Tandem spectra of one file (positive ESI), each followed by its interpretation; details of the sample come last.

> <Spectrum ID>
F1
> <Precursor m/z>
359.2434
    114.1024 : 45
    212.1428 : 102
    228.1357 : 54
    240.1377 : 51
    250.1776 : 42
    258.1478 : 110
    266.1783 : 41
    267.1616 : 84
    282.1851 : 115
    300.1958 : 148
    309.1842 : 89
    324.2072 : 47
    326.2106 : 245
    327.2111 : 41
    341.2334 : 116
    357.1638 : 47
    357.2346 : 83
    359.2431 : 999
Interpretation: Tentative composition C20H31N4O2+. Confidence 0.51. Eluted at 352 s.
Peaks: m/z 114.1024 C5H12N3+; m/z 212.1428 C15H18N+; m/z 240.1377 C16H18NO+; m/z 266.1783 C18H22N2+•; m/z 267.1616 C18H21NO+•; m/z 282.1851 C19H24NO+ loss of CH7N3O; m/z 300.1958 C19H26NO2+ loss of CH5N3; m/z 309.1842 C19H23N3O+•; m/z 324.2072 C20H26N3O+ loss of H2O + NH3; m/z 326.2106 C19H26N4O+•; m/z 341.2334 C20H29N4O+ loss of H2O; m/z 359.2431 precursor

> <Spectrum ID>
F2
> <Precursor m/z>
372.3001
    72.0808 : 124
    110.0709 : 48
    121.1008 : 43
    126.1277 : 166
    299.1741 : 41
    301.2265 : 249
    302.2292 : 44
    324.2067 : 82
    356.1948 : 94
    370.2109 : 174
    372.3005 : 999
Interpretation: Tentative composition C23H38N3O+. Confidence 0.61. Eluted at 388 s.
Peaks: m/z 72.0808 C4H10N+; m/z 110.0709 C5H8N3+; m/z 126.1277 C8H16N+; m/z 301.2265 C19H29N2O+ loss of C4H9N; m/z 372.3005 precursor

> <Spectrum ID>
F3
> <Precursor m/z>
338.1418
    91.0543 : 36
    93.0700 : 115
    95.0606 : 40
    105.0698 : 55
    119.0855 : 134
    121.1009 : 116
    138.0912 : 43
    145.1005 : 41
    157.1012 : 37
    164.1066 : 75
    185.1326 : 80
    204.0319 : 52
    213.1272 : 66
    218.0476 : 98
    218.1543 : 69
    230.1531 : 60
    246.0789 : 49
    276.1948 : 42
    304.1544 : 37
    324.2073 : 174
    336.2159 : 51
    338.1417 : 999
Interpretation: Neutral losses: H2S to 304.1544. Fragments with one fitting formula: 157.1012 C12H13+, 145.1005 C11H13+, 138.0912 C8H12NO+, 119.0855 C9H11+, 105.0698 C8H9+, 95.0606 C5H7N2+, 93.0700 C7H9+, 91.0543 C7H7+. Possible markers: 91.0543 (benzyl or tropylium). Eluted at 398 s.

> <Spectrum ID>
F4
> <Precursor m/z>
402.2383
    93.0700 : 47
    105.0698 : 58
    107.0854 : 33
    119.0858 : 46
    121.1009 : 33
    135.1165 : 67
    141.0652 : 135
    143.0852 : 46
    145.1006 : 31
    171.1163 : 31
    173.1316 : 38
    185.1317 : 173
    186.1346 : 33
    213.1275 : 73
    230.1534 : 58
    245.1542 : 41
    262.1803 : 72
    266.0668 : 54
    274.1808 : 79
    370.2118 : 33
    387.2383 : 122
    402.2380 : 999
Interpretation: Neutral losses: CH4O to 370.2118. Fragments with one fitting formula: 171.1163 C13H15+, 145.1006 C11H13+, 143.0852 C11H11+, 141.0652 C6H9N2O2+, 119.0858 C9H11+, 107.0854 C8H11+, 105.0698 C8H9+, 93.0700 C7H9+. Eluted at 392 s.

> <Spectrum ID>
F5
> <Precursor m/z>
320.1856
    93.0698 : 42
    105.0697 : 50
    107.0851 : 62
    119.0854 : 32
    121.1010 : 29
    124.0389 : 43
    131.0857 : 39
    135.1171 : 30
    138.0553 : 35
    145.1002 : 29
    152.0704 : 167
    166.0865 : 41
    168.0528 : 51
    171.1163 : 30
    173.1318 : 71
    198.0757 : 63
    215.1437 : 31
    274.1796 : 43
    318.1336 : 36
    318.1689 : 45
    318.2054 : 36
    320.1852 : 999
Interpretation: Neutral losses: CH2O2 to 274.1796. Tentative formulas, best first: C18H26NO4+, score 0.87. If right, neutral C18H25NO4, [M+H]+. Under C18H26NO4+: peaks explained: 274.1796 C17H24NO2+, 215.1437 C15H19O+, 198.0757 C9H12NO4+, 173.1318 C13H17+, 171.1163 C13H15+, 166.0865 C9H12NO2+, 152.0704 C8H10NO2+, 145.1002 C11H13+, 138.0553 C7H8NO2+, 131.0857 C10H11+, 124.0389 C6H6NO2+, 119.0854 C9H11+, 107.0851 C8H11+, 105.0697 C8H9+, 93.0698 C7H9+. Eluted at 391 s.

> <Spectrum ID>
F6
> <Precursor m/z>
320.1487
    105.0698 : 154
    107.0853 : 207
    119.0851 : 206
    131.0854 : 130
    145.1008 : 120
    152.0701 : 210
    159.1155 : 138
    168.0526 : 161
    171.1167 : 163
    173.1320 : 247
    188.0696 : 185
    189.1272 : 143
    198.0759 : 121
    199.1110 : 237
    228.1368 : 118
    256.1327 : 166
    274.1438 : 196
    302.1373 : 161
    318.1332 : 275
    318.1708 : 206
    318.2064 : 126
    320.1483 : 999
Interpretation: Ion C17H22NO5+, likely [M+H]+ of C17H21NO5; structure open. Confidence 0.85. Eluted at 390 s.
Peaks: m/z 105.0698 C8H9+; m/z 107.0853 C8H11+; m/z 119.0851 C9H11+; m/z 131.0854 C10H11+; m/z 145.1008 C11H13+; m/z 152.0701 C8H10NO2+; m/z 171.1167 C13H15+; m/z 173.1320 C13H17+; m/z 188.0696 C11H10NO2+; m/z 189.1272 C13H17O+; m/z 198.0759 C9H12NO4+; m/z 199.1110 C14H15O+; m/z 256.1327 C16H18NO2+ loss of CH2O2 + H2O; m/z 274.1438 C16H20NO3+ loss of CH2O2; m/z 320.1483 precursor

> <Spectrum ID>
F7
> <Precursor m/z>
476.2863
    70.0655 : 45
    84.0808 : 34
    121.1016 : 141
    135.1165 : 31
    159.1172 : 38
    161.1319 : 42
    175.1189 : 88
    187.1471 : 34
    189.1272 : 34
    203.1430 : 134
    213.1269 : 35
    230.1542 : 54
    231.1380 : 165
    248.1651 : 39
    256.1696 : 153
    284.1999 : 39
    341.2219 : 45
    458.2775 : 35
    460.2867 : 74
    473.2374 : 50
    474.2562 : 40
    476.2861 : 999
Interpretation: Neutral losses: H2O to 458.2775. Fragments with one fitting formula: 161.1319 C12H17+, 159.1172 C12H15+, 84.0808 C5H10N+, 70.0655 C4H8N+. Possible markers: 84.0808 (lysine or pipecolate immonium), 70.0655 (proline immonium). Eluted at 392 s.

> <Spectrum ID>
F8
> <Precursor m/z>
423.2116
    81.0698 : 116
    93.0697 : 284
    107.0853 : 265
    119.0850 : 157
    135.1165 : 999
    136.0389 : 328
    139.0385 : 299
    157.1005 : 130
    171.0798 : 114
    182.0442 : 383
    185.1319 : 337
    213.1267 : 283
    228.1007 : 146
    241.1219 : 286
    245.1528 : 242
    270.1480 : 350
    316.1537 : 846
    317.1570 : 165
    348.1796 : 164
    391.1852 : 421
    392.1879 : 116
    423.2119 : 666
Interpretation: Ion C21H31N2O7+, likely [M+H]+ of C21H30N2O7; structure open. Confidence 0.77. Eluted at 362 s.
Peaks: m/z 81.0698 C6H9+; m/z 93.0697 C7H9+; m/z 107.0853 C8H11+; m/z 119.0850 C9H11+; m/z 136.0389 C7H6NO2+; m/z 139.0385 C7H7O3+; m/z 157.1005 C12H13+; m/z 171.0798 C12H11O+; m/z 182.0442 C8H8NO4+; m/z 185.1319 C14H17+; m/z 213.1267 C15H17O+; m/z 241.1219 C16H17O2+; m/z 245.1528 C16H21O2+; m/z 270.1480 C17H20NO2+; m/z 316.1537 C18H22NO4+; m/z 348.1796 C19H26NO5+ loss of C2H5NO2; m/z 391.1852 C20H27N2O6+ loss of CH4O; m/z 423.2119 precursor

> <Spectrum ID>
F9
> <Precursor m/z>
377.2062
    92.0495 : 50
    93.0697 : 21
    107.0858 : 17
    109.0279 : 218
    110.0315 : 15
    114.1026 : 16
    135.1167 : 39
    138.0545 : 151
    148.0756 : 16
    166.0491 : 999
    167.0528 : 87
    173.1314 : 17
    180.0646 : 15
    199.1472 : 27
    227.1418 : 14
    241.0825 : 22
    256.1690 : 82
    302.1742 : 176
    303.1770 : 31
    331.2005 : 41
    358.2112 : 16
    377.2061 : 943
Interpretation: Ion C20H29N2O5+, likely [M+H]+ of C20H28N2O5; structure open. Confidence 0.75. Eluted at 372 s.
Peaks: m/z 92.0495 C6H6N+; m/z 109.0279 C6H5O2+; m/z 138.0545 C7H8NO2+; m/z 166.0491 C8H8NO3+; m/z 256.1690 C17H22NO+; m/z 302.1742 C18H24NO3+ loss of C2H5NO2; m/z 331.2005 C19H27N2O3+ loss of CH2O2; m/z 377.2061 precursor

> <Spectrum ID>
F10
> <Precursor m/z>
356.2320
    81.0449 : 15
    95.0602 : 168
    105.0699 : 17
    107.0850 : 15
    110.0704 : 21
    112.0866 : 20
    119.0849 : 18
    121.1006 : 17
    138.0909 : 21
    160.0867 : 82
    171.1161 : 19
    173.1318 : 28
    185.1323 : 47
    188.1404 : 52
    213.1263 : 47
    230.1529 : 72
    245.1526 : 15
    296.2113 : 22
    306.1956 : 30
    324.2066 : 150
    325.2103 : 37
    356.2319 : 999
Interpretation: Neutral losses: CH4O to 324.2066, C2H4O2 to 296.2113. Fragments with one fitting formula: 173.1318 C13H17+, 171.1161 C13H15+, 160.0867 C9H10N3+, 119.0849 C9H11+, 112.0866 C5H10N3+, 107.0850 C8H11+, 105.0699 C8H9+, 95.0602 C5H7N2+, 81.0449 C4H5N2+. Tentative formulas, best first: C21H30N3O2+, score 0.10. Eluted at 342 s.

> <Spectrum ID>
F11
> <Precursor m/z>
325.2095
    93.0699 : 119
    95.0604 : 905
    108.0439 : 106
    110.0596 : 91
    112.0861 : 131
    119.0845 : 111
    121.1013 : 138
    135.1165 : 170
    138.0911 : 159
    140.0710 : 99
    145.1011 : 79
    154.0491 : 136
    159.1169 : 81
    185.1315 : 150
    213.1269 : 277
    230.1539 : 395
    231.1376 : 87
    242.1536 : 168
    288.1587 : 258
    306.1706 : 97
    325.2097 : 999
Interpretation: Ion formula C20H26N3O+; adduct and structure open. The selected precursor is its M+1 isotope peak. Confidence 0.91. Eluted at 370 s.

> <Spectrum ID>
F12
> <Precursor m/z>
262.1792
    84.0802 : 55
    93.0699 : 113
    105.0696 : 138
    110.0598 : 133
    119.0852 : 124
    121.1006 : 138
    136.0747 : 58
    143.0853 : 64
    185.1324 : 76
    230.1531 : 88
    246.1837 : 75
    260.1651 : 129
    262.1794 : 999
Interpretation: Ion C16H24NO2+, likely [M+H]+ of C16H23NO2; structure open. Confidence 0.72. Eluted at 373 s.
Peaks: m/z 84.0802 C5H10N+; m/z 93.0699 C7H9+; m/z 105.0696 C8H9+; m/z 110.0598 C6H8NO+; m/z 119.0852 C9H11+; m/z 136.0747 C8H10NO+; m/z 143.0853 C11H11+; m/z 185.1324 C14H17+ loss of C2H7NO2; m/z 230.1531 C15H20NO+ loss of CH4O; m/z 262.1794 precursor

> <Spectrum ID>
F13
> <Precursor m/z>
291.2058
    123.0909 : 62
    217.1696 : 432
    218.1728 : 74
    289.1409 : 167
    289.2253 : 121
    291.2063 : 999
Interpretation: Ion C17H27N2O2+, likely [M+H]+ of C17H26N2O2; structure open. Confidence 0.84. Eluted at 380 s.
Chance of each structure for C17H26N2O2 [M+H]+: Grandisine G, COC(=O)CC1CC(C)CC(C2=CCCN3CCCC23)=N1: 0.10; something else: 0.90
Peaks: m/z 123.0909 C7H11N2+; m/z 217.1696 C14H21N2+ loss of C3H6O2; m/z 291.2063 precursor

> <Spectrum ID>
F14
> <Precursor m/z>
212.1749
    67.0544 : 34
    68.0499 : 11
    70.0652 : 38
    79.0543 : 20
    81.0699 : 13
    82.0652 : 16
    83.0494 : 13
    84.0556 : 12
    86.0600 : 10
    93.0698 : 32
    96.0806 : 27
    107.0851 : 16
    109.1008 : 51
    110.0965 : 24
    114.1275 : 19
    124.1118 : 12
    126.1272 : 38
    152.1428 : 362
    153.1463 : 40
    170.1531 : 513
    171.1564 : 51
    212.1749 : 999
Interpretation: Ion C11H22N3O+, likely [M+H]+ of C11H21N3O; structure open. Confidence 0.76. Eluted at 348 s.
Chance of each structure for C11H21N3O [M+H]+: 6-epi-monanchorin, CCCCCC1OC2CCC1NC(=N)N2: 0.41; 5-pentyl-9-oxa-2,4-diazabicyclo[4.2.1]non-2-en-3-amine, CCCCCC1N=C(N)NC2CCC1O2: 0.13; something else: 0.46
Peaks: m/z 67.0544 C5H7+; m/z 70.0652 C4H8N+; m/z 93.0698 C7H9+; m/z 96.0806 C6H10N+; m/z 109.1008 C8H13+; m/z 110.0965 C7H12N+; m/z 126.1272 C8H16N+ loss of C3H6N2O; m/z 152.1428 C10H18N+ loss of CH4N2O; m/z 170.1531 C10H20NO+ loss of CH2N2; m/z 212.1749 precursor

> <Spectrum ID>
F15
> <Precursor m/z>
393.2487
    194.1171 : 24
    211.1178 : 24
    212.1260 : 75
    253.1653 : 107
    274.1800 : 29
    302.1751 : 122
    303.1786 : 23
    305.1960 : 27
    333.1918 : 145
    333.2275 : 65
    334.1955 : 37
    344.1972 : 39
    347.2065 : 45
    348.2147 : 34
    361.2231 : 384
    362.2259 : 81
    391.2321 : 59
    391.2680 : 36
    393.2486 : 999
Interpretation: Ion C20H33N4O4+, likely [M+H]+ of C20H32N4O4; structure open. Confidence 0.85. Eluted at 355 s.
Peaks: m/z 194.1171 C11H16NO2+; m/z 212.1260 C9H16N4O2+•; m/z 253.1653 C12H21N4O2+; m/z 274.1800 C17H24NO2+; m/z 302.1751 C18H24NO3+ loss of C2H9N3O; m/z 305.1960 C16H25N4O2+ loss of C4H8O2; m/z 333.1918 C17H25N4O3+ loss of C3H8O; m/z 333.2275 C18H29N4O2+ loss of C2H4O2; m/z 344.1972 C19H26N3O3+ loss of CH7NO; m/z 347.2065 C18H27N4O3+ loss of C2H6O; m/z 361.2231 C19H29N4O3+ loss of CH4O; m/z 393.2486 precursor

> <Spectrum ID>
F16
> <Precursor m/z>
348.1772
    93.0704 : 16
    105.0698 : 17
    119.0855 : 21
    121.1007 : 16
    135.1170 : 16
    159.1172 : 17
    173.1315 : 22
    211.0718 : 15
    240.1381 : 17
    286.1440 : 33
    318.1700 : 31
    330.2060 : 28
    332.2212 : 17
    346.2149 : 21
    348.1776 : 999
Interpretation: Ion formula C17H27NNaO5+; adduct and structure open. This ion alone may not settle the call. Eluted at 382 s.

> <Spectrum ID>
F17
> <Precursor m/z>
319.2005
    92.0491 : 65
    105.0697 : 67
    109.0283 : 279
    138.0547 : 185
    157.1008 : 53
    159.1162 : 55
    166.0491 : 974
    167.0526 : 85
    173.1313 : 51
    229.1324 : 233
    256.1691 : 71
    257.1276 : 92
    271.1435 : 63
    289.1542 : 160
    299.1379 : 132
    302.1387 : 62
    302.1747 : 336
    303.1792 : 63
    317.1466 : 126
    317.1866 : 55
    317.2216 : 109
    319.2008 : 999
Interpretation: Ion C18H27N2O3+, likely [M+NH4]+ of C18H23NO3; structure open. Confidence 0.82. Eluted at 373 s.
Peaks: m/z 92.0491 C6H6N+; m/z 105.0697 C8H9+; m/z 109.0283 C6H5O2+; m/z 138.0547 C7H8NO2+; m/z 157.1008 C12H13+; m/z 159.1162 C12H15+; m/z 166.0491 C8H8NO3+; m/z 256.1691 C17H22NO+ loss of CH5NO2; m/z 257.1276 C15H17N2O2+ loss of C3H10O; m/z 271.1435 C16H19N2O2+ loss of C2H8O; m/z 289.1542 C16H21N2O3+ loss of C2H6; m/z 302.1747 C18H24NO3+ loss of NH3; m/z 319.2008 precursor

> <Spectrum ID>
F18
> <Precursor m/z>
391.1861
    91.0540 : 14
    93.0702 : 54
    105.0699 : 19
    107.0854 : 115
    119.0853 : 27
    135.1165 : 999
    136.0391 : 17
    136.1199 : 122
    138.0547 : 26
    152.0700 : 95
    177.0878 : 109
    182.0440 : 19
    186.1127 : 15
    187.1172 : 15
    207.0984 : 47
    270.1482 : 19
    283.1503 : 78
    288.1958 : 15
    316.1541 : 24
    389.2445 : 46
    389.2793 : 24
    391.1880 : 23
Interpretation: Fragments with one fitting formula: 107.0854 C8H11+, 93.0702 C7H9+. Eluted at 393 s.

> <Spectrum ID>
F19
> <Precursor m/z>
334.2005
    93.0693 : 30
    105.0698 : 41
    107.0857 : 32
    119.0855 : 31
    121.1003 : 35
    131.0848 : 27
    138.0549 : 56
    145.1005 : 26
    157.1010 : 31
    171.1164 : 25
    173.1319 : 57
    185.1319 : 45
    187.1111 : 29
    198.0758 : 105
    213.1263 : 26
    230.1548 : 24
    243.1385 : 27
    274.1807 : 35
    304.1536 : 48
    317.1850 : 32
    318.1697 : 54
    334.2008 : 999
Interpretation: Ion C19H28NO4+, likely [M+H]+ of C19H27NO4; structure open. Confidence 0.80. Eluted at 379 s.
Peaks: m/z 93.0693 C7H9+; m/z 105.0698 C8H9+; m/z 107.0857 C8H11+; m/z 119.0855 C9H11+; m/z 131.0848 C10H11+; m/z 138.0549 C7H8NO2+; m/z 145.1005 C11H13+; m/z 157.1010 C12H13+; m/z 171.1164 C13H15+; m/z 173.1319 C13H17+; m/z 185.1319 C14H17+; m/z 187.1111 C13H15O+; m/z 198.0758 C9H12NO4+; m/z 230.1548 C15H20NO+; m/z 243.1385 C16H19O2+ loss of C3H9NO2; m/z 274.1807 C17H24NO2+ loss of C2H4O2; m/z 304.1536 C17H22NO4+ loss of C2H6; m/z 318.1697 C18H24NO4+ loss of CH4; m/z 334.2008 precursor

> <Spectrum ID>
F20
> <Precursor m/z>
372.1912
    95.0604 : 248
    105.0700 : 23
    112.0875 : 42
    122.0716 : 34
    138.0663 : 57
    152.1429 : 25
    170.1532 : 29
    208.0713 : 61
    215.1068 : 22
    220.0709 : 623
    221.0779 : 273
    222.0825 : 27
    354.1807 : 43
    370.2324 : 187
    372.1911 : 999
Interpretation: Fragments with one fitting formula: 138.0663 C6H8N3O+, 122.0716 C6H8N3+, 95.0604 C5H7N2+. Eluted at 352 s.

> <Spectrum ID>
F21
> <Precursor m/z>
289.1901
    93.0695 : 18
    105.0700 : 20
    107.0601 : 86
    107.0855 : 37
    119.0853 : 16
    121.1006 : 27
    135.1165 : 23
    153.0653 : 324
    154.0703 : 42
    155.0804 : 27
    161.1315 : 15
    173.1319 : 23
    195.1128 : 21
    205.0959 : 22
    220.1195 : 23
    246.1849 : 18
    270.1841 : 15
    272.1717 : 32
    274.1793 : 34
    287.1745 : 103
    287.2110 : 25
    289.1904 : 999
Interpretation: Ion C17H25N2O2+, likely [M+H]+ of C17H24N2O2; structure open. Confidence 0.81. Eluted at 389 s.
Chance of each structure for C17H24N2O2 [M+H]+: CC1(C)C2CCC1(C)C(OC(=O)Cn1ccccc1=N)C2: 0.35; something else: 0.65
Peaks: m/z 93.0695 C7H9+; m/z 105.0700 C8H9+; m/z 107.0601 C6H7N2+; m/z 107.0855 C8H11+; m/z 119.0853 C9H11+; m/z 153.0653 C7H9N2O2+; m/z 161.1315 C12H17+; m/z 173.1319 C13H17+; m/z 195.1128 C10H15N2O2+ loss of C7H10; m/z 246.1849 C16H24NO+ loss of HNCO; m/z 289.1904 precursor

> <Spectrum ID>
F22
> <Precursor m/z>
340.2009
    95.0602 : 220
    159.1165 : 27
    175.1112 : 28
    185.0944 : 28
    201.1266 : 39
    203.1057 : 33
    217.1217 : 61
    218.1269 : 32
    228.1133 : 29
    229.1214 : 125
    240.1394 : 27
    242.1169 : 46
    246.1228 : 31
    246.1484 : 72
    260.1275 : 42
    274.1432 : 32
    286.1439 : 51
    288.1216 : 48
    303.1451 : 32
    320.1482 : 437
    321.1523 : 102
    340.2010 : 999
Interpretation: Tentative composition C20H26N3O2+. Eluted at 344 s.

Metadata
Source: Dysidea (sponge)
Method: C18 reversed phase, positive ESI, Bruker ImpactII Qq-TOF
Setting: Solomon Islands
Material: frozen sponge tissue
Extract: dichloromethane-methanol (1:1)
Study: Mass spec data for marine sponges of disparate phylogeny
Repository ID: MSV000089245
